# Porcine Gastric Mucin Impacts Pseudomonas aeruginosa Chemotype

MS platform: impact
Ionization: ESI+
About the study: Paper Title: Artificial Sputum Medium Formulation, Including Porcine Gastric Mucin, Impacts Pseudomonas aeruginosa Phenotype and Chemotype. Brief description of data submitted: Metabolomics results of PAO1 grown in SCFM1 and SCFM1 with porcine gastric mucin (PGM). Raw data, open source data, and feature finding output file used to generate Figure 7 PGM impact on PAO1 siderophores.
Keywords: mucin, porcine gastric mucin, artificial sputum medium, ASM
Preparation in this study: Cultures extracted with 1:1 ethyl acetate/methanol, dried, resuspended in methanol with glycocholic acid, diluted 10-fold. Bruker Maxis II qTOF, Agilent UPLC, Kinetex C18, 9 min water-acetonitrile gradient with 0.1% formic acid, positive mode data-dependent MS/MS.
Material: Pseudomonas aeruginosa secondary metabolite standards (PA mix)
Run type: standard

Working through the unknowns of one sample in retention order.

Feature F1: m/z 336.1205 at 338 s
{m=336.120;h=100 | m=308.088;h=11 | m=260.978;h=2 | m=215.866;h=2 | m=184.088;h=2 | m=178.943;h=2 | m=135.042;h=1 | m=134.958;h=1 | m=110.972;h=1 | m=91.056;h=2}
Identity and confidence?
Assigned ions: 308.088 C16H15NNaO4+, 135.042 C6H8NaO2+. Best ion formula, uncertain: C18H19NNaO4+.

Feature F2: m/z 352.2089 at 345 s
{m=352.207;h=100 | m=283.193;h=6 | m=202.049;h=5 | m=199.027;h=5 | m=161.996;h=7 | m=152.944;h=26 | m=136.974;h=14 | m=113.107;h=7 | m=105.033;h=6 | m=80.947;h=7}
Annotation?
Best ion formula, uncertain: C17H31NNaO5+. Another ion of the same compound would help confirm this.

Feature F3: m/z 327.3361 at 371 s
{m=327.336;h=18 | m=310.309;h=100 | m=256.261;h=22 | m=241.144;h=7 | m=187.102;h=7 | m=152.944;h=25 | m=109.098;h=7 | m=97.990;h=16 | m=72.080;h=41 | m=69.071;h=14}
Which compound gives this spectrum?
Ion C20H43N2O+, likely [M+H]+ of C20H42N2O; structure open.

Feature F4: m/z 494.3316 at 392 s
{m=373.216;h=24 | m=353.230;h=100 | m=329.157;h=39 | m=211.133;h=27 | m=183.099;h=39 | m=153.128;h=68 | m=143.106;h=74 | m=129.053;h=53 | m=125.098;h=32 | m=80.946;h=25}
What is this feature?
Best ion formula, uncertain: C24H48NO9+. Much of the strong signal is not assigned to this ion.

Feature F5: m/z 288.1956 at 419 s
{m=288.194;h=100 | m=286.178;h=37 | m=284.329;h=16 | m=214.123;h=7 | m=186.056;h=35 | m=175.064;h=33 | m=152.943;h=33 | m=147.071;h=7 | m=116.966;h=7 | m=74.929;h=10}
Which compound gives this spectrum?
Best ion formula, uncertain: C18H26NO2+.

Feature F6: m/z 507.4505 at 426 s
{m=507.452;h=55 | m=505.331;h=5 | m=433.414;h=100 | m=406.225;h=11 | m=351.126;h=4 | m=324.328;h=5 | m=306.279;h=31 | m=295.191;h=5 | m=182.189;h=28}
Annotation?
Ranked ion formulas (unconfirmed): C31H59N2O3+ (51% of fragment height).

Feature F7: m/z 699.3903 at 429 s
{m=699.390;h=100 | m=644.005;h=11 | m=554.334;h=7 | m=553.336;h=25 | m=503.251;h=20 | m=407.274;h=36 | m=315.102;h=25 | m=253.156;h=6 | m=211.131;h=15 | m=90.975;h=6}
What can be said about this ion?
Ion C34H60NaO13+, likely [M+Na]+ of C34H60O13; structure open. Class: Fatty Acyls. A better scan would help confirm this.
Chance of each structure for C34H60O13 [M+Na]+: CCCCCCCC=CC(CC(=O)O)OC(=O)CC(CCCCCCC)OC1OC(C)C(O)C(O)C1OC1OC(C)C(O)C(O)C1O (in silico) 0.11; not listed 0.89

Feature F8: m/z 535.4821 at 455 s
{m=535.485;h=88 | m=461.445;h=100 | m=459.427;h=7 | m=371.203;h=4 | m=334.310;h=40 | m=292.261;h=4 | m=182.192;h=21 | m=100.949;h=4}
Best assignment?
Ranked ion formulas (unconfirmed): C33H63N2O3+ (56% of fragment height).

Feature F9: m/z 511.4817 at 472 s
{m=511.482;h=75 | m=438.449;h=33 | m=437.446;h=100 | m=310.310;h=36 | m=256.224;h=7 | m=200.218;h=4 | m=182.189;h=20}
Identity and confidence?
Ranked ion formulas (unconfirmed): C31H63N2O3+ (49% of fragment height).

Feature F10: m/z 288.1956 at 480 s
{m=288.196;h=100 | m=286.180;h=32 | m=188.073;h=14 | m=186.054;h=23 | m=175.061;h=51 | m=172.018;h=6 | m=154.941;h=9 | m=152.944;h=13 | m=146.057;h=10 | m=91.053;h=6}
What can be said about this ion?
The ion is C18H26NO2+. A better scan would help confirm this.

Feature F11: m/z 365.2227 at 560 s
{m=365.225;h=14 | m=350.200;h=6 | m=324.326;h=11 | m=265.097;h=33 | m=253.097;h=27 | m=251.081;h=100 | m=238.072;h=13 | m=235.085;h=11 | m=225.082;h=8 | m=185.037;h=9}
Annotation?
[M+H]+ of C23H28N2O2; a weak lead is 1-(methylamino)-4-(octylamino)anthracene-9,10-dione, CCCCCCCCNc1ccc(NC)c2c1C(=O)c1ccccc1C2=O or something close to it. Class: Anthracenes.
Chance of each structure for C23H28N2O2 [M+H]+: 1-(methylamino)-4-(octylamino)anthracene-9,10-dione, CCCCCCCCNc1ccc(NC)c2c1C(=O)c1ccccc1C2=O 0.35; 1-(2-ethylhexylamino)-4-(methylamino)anthracene-9,10-dione, CCCCC(CC)CNc1ccc(NC)c2c1C(=O)c1ccccc1C2=O 0.20; not listed 0.45

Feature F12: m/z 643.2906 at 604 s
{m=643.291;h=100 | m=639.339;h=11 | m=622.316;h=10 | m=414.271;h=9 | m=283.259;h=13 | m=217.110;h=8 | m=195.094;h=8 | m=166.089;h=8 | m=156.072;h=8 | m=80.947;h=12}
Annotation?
Best ion formula, uncertain: C33H50NaO7P2+. Another ion of the same compound would help confirm this.

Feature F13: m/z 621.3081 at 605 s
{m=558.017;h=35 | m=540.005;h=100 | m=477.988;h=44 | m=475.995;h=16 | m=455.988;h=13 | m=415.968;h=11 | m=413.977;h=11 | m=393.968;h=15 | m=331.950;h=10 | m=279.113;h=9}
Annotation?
The ion is C33H51O7P2+. A better scan would help confirm this. Much of the strong signal is not assigned to this ion.

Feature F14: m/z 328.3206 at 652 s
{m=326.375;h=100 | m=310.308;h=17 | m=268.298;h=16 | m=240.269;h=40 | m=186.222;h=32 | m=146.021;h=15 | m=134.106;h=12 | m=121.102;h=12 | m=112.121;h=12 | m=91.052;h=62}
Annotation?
The ion is C20H42NO2+. Much of the strong signal is not assigned to this ion.

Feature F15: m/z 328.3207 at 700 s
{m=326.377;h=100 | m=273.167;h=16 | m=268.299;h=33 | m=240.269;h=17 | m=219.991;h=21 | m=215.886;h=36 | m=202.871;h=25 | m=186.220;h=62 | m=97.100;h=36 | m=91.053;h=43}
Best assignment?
Main product ions: 186.220 C12H28N+, 97.100 C7H13+, 91.053 C7H7+. The ion is C20H42NO2+. Much of the strong signal is not assigned to this ion.
